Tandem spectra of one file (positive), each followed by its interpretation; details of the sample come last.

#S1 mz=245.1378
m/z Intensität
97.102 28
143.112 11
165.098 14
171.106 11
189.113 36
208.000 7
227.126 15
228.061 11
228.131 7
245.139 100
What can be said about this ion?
Best ion formula, uncertain: C12H21O5+. A better scan would help confirm this. RT = 3.1 min.
Fragment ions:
- 97.102: C7H13+ loss of C5H8O5
- 189.113: C9H17O4+ loss of C3H4O
- 227.126: C12H19O4+ loss of H2O
- 245.139: C12H21O5+ (precursor)

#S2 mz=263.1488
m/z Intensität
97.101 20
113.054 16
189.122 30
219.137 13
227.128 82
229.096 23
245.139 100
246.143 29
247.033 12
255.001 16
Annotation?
Ion C12H23O6+, likely [M+H]+ of C12H22O6; structure open. A better scan would help confirm this. RT = 3.2 min.
Fragment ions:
- 97.101: C7H13+ loss of C5H10O6
- 227.128: C12H19O4+ loss of 2 H2O
- 245.139: C12H21O5+ loss of H2O

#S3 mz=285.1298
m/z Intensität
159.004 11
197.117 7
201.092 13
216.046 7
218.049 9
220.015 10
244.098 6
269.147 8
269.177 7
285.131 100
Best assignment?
Best ion formula, uncertain: C12H22NaO6+. This ion alone may not settle the call. RT = 3.2 min

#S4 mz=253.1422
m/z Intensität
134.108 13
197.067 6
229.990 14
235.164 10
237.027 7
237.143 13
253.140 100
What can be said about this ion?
Best ion formula, uncertain: C12H22NaO4+. A better scan would help confirm this. RT = 3.2 min

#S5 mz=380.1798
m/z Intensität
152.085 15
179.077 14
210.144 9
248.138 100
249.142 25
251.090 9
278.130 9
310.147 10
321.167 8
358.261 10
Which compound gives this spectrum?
[M+H]+ of C18H25N3O6; best candidate, uncertain: CCCCCC(=O)Cc1cnc2ccn(C3OC(CO)C(O)C3O)c(=O)n12. A better scan would help confirm this. RT = 3.2 min.
Possible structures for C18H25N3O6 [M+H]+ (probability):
- CCCCCC(=O)Cc1cnc2ccn(C3OC(CO)C(O)C3O)c(=O)n12, p=63%
- not listed, p=37%
Fragment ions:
- 210.144: C7H20N3O4+ loss of C11H6O2
- 248.138: C13H18N3O2+ loss of C5H8O4
- 251.090: C13H15O5+ loss of C5H11N3O
- 278.130: C17H16N3O+ loss of CH10O5

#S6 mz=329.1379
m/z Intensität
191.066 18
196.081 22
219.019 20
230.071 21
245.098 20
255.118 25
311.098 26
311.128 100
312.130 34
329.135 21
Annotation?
Best ion formula, uncertain: C19H21O5+. Much of the strong signal is not assigned to this ion. RT = 3.2 min

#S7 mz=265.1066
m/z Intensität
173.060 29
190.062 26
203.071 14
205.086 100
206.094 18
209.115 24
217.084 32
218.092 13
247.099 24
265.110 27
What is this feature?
Best ion formula, uncertain: C14H17O5+. A better scan would help confirm this. RT = 3.2 min.
Fragment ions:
- 173.060: C11H9O2+ loss of C3H8O3
- 190.062: C11H10O3+•
- 203.071: C12H11O3+ loss of C2H6O2
- 205.086: C12H13O3+ loss of C2H4O2
- 206.094: C12H14O3+•
- 209.115: C12H17O3+ loss of C2O2
- 218.092: C13H14O3+•

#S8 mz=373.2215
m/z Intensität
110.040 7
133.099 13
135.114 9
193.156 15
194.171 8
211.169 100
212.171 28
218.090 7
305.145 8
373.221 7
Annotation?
Ion C19H33O7+, likely [M+H]+ of C19H32O7; structure open. RT = 3.3 min.
Fragment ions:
- 211.169: C13H23O2+ loss of C6H10O5
- 373.221: C19H33O7+ (precursor)

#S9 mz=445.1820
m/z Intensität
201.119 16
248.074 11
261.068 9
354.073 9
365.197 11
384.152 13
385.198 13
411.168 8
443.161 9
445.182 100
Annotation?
Best ion formula, uncertain: C22H30NaO8+. A better scan would help confirm this. RT = 3.3 min

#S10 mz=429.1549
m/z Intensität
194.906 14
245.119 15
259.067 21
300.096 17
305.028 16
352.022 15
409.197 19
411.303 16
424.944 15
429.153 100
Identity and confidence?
Best ion formula, uncertain: C21H26NaO8+. A better scan would help confirm this. RT = 3.3 min

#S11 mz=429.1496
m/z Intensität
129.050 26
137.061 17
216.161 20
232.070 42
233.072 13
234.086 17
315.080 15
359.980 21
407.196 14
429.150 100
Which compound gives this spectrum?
Best ion formula, uncertain: C21H26NaO8+. A better scan would help confirm this. RT = 3.3 min

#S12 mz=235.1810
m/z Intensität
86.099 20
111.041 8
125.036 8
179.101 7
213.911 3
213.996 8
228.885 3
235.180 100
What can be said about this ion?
Best ion formula, uncertain: C14H23N2O+. RT = 3.3 min

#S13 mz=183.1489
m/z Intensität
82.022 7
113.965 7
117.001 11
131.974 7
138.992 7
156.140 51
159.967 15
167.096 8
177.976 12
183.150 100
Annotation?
Ion formula C10H19N2O+; adduct and structure open. A better scan would help confirm this. RT = 3.4 min

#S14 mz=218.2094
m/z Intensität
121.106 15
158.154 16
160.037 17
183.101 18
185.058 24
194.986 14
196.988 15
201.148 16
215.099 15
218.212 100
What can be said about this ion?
Best ion formula, uncertain: C12H28NO2+. A better scan would help confirm this. RT = 3.4 min

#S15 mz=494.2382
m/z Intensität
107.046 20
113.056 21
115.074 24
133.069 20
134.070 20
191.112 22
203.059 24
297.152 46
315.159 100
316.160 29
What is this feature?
Ion formula C25H36NO9+; adduct and structure open. RT = 3.4 min

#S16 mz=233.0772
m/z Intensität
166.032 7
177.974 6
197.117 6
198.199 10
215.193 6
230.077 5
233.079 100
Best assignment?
Best ion formula, uncertain: C11H14NaO4+. A better scan would help confirm this. RT = 3.4 min

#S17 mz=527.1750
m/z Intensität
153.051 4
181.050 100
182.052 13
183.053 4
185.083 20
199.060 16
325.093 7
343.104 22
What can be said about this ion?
[M+H]+ of C24H30O13; a weak lead is COc1cc(C(=O)OCC2OC(Oc3cc(OC)c(OC)c(OC)c3)C(O)C(O)C2O)cc(OC)c1O or something close to it. RT = 3.4 min.
Possible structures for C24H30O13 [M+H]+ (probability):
- COc1cc(C(=O)OCC2OC(Oc3cc(OC)c(OC)c(OC)c3)C(O)C(O)C2O)cc(OC)c1O, p=12%
- COc1cc(OC)c(OC2OC(COC(=O)c3cc(OC)c(O)c(OC)c3)C(O)C(O)C2O)c(OC)c1 (in silico), p=4%
- not listed, p=84%
Fragment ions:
- 181.050: C9H9O4+
- 199.060: C9H11O5+
- 325.093: C15H17O8+
- 343.104: C15H19O9+ loss of C9H12O4

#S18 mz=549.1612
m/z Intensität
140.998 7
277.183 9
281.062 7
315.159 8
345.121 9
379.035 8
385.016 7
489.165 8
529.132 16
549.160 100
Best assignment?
Best ion formula, uncertain: C24H30NaO13+. A better scan would help confirm this. RT = 3.4 min

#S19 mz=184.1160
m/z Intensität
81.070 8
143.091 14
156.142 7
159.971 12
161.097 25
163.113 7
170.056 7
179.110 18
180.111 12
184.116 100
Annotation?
Small ions: 81.070 C6H9+. RT = 3.4 min

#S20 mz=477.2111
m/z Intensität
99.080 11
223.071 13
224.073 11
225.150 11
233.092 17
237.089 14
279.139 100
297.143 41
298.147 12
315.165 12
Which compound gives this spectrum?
Ion formula C25H33O9+; adduct and structure open. A better scan would help confirm this. RT = 3.5 min.
Fragment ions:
- 99.080: C6H11O+
- 225.150: C13H21O3+
- 237.089: C16H13O2+
- 279.139: C19H19O2+ loss of C6H14O7

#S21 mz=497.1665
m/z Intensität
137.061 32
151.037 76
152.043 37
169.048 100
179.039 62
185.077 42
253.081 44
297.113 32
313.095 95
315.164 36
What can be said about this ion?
Ion formula C23H29O12+; adduct and structure open. A better scan would help confirm this. Much of the strong signal is not assigned to this ion. RT = 3.5 min

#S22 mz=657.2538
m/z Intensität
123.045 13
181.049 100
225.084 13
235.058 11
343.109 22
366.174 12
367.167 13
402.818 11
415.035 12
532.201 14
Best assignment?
Ion C34H41O13+, likely [M+H]+ of C34H40O13; structure open. A better scan would help confirm this. RT = 3.5 min.
Fragment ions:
- 181.049: C9H9O4+
- 235.058: C12H11O5+
- 343.109: C26H15O+
- 367.167: C26H23O2+

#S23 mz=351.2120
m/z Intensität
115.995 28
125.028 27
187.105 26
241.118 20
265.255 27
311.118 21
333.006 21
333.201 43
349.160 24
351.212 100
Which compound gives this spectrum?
Best ion formula, uncertain: C18H32NaO5+. This ion alone may not settle the call. Much of the strong signal is not assigned to this ion. RT = 3.5 min

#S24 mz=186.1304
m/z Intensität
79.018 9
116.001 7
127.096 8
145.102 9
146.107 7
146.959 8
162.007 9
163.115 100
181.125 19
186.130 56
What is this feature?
Small ions: 145.102 C11H13+. RT = 3.6 min

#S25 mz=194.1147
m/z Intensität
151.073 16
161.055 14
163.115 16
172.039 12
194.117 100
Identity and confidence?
Best ion formula, uncertain: C9H17NNaO2+. RT = 3.6 min

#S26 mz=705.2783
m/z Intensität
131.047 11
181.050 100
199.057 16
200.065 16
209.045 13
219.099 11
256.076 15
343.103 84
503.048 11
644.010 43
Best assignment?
Ion C35H45O15+, likely [M+H]+ of C35H44O15; structure open. A better scan would help confirm this. RT = 3.6 min.
Possible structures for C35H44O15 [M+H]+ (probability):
- COc1cc(CC(CO)C(CO)Cc2ccc(OC3OC(COC(=O)c4cc(OC)c(O)c(OC)c4)C(O)C(O)C3O)c(OC)c2)ccc1O (in silico), p=13%
- not listed, p=87%
Fragment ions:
- 181.050: C9H9O4+
- 209.045: C10H9O5+
- 343.103: C15H19O9+

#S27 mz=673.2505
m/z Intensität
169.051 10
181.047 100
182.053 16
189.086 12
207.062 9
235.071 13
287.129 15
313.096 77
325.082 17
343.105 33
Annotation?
Best ion formula, uncertain: C34H41O14+. A better scan would help confirm this. Much of the strong signal is not assigned to this ion. RT = 3.7 min

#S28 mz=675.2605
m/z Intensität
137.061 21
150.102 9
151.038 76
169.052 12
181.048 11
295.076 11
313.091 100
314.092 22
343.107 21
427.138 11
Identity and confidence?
[M+H]+ of C34H42O14; a weak lead is COc1cc(CC(CO)C(CO)Cc2ccc(OC3OC(COC(=O)c4ccc(O)c(OC)c4)C(O)C(O)C3O)c(OC)c2)ccc1O or something close to it. A better scan would help confirm this. RT = 3.7 min.
Possible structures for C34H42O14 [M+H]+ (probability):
- COc1cc(CC(CO)C(CO)Cc2ccc(OC3OC(COC(=O)c4ccc(O)c(OC)c4)C(O)C(O)C3O)c(OC)c2)ccc1O, p=36%
- not listed, p=64%
Fragment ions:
- 151.038: C8H7O3+
- 181.048: C9H9O4+
- 295.076: C21H11O2+
- 313.091: C14H17O8+
- 427.138: C23H23O8+

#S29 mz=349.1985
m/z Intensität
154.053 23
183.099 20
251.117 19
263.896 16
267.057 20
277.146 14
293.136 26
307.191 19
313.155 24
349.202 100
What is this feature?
Best ion formula, uncertain: C20H29O5+. A better scan would help confirm this. RT = 3.7 min

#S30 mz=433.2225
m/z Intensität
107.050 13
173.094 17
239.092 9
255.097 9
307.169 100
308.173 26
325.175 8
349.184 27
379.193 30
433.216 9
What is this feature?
Ion C24H33O7+, likely [M+H]+ of C24H32O7; structure open. A better scan would help confirm this. RT = 3.8 min.
Possible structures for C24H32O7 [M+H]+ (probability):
- CCOC(=O)OC1(C(=O)CO)CCC2C3CCC4=CC(=O)C=CC4(C)C3C(O)CC21C, p=27%
- CCOC(=O)OCC(=O)C1(O)CCC2C3CCC4=CC(=O)C=CC4(C)C3C(O)CC21C, p=8%
- CCOC(=O)OC1(C(=O)OC)CCC2C3CCC4=CC(=O)C=CC4(C)C3C(O)CC21C, p=8%
- COCC(=O)OCC(=O)C1(O)CCC2C3CCC4=CC(=O)C=CC4(C)C3C(O)CC21C, p=4%
- not listed, p=53%
Fragment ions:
- 107.050: C7H7O+
- 239.092: C12H15O5+ loss of C12H18O2
- 307.169: C21H23O2+ loss of C3H10O5
- 379.193: C24H27O4+ loss of 3 H2O

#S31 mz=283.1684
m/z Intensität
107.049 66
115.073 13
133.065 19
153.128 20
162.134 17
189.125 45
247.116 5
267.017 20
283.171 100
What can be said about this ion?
Best ion formula, uncertain: C19H23O2+. RT = 3.8 min.
Possible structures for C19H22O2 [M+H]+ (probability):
- 4-[1-(4-hydroxyphenyl)-3-methylcyclohexyl]phenol, CC1CCCC(c2ccc(O)cc2)(c2ccc(O)cc2)C1, p=17%
- 4-[1-(4-hydroxyphenyl)-4-methylcyclohexyl]phenol, CC1CCC(c2ccc(O)cc2)(c2ccc(O)cc2)CC1, p=4%
- not listed, p=79%
Fragment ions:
- 107.049: C7H7O+ loss of C12H16O
- 133.065: C9H9O+ loss of C10H14O
- 153.128: C10H17O+ loss of C9H6O
- 283.171: C19H23O2+ (precursor)

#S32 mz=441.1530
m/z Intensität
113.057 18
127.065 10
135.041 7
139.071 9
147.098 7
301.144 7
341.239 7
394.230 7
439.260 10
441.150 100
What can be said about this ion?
Best ion formula, uncertain: C22H26NaO8+. A better scan would help confirm this. RT = 3.8 min

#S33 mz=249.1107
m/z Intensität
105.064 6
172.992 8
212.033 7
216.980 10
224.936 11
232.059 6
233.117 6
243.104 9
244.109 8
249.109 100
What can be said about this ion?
Best ion formula, uncertain: C12H18NaO4+. A better scan would help confirm this. RT = 3.8 min

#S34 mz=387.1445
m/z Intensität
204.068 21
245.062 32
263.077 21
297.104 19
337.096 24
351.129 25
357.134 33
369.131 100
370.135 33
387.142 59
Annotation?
Best ion formula, uncertain: C21H23O7+. A better scan would help confirm this. Much of the strong signal is not assigned to this ion. RT = 3.8 min

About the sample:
Source: Homo sapiens
Acquired on: maXis
Preparation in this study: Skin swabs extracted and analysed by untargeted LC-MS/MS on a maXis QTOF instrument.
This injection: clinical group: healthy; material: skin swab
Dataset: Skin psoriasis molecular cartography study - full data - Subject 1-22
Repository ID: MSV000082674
